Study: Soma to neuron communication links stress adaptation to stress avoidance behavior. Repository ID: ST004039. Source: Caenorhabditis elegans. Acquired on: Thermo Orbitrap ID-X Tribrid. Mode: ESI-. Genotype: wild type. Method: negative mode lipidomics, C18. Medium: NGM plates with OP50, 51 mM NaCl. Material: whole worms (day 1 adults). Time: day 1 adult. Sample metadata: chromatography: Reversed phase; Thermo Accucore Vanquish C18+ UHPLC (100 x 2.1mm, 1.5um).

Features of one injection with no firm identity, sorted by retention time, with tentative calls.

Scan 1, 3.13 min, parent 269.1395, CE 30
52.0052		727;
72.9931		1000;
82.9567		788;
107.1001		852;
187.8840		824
Ion formula C14H21O5-; adduct and structure open. A better scan would help confirm this. The spectrum may be mixed.

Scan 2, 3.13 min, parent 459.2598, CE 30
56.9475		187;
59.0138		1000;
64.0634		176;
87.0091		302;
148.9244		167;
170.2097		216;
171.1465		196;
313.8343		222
Best ion formula, uncertain: C23H39O9-. Another ion of the same compound would help confirm this. The spectrum may be mixed.

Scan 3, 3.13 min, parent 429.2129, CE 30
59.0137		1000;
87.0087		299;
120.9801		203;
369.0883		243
Best ion formula, uncertain: C21H33O9-. A better scan would help confirm this. The spectrum may be mixed.

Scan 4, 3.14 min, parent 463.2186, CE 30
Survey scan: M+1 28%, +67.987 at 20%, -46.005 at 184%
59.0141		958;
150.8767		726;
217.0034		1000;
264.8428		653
Best ion formula, uncertain: C21H35O11-. Another ion of the same compound would help confirm this. Much of the strong signal is not assigned to this ion.

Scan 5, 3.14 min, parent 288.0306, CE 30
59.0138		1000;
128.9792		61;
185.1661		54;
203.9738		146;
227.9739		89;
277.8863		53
Candidate ion formulas, none certain: C11H12Cl2N3O2- 0.51. Top candidate: [M-H]- of C11H13Cl2N3O2. Assuming C11H12Cl2N3O2-: fragments: 227.9739 C8H4Cl2N3O-, 203.9738 C6H4Cl2N3O-, 59.0138 C2H3O2-. The spectrum may be mixed.

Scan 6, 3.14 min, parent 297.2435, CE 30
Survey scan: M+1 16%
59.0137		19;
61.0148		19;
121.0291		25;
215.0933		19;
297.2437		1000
Ion formula C18H33O3-; adduct and structure open. A better scan would help confirm this.

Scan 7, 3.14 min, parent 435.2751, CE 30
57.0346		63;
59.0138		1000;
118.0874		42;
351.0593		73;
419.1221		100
Ion formula C25H39O6-; adduct and structure open. A better scan would help confirm this. The spectrum may be mixed.

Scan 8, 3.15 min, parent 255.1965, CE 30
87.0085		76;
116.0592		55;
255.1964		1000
Ion formula C15H27O3-; adduct and structure open. A better scan would help confirm this. The spectrum may be mixed.

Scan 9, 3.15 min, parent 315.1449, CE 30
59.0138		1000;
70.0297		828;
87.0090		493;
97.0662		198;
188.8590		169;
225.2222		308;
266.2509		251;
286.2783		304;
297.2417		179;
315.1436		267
Best ion formula, uncertain: C15H23O7-. A better scan would help confirm this. The spectrum may be mixed.

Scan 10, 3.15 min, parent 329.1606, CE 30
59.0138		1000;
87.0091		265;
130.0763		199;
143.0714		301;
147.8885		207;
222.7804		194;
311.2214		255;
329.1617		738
Best ion formula, uncertain: C16H25O7-. A better scan would help confirm this. The spectrum may be mixed.

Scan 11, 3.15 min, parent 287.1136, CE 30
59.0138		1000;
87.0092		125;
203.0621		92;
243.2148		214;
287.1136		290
Assigned ions: 87.0092 C3H3O3-, 59.0138 C2H3O2-. Best ion formula, uncertain: C13H19O7-. The spectrum may be mixed.

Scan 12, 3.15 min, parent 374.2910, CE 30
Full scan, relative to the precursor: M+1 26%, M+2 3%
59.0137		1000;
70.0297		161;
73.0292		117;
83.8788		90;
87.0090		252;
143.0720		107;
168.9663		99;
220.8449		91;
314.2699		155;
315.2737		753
Losses from the precursor: C2H4O2 to 314.2699. Fragments: 87.0090 C3H3O3-, 70.0297 C3H4NO-, 59.0137 C2H3O2-. Best ion formula, uncertain: C20H40NO5-.

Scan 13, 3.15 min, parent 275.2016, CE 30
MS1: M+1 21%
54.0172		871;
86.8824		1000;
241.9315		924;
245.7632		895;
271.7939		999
Ion formula C18H27O2-; adduct and structure open. A better scan would help confirm this. Much of the strong signal is not assigned to this ion.

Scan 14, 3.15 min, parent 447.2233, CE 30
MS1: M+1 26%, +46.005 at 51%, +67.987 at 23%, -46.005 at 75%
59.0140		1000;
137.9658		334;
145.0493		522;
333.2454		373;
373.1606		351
Ion formula C21H35O10-; adduct and structure open. A better scan would help confirm this.

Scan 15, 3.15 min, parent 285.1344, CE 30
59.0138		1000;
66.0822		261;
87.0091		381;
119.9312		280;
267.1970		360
Main product ions: 87.0091 C3H3O3-, 59.0138 C2H3O2-. Best ion formula, uncertain: C14H21O6-. The spectrum may be mixed.
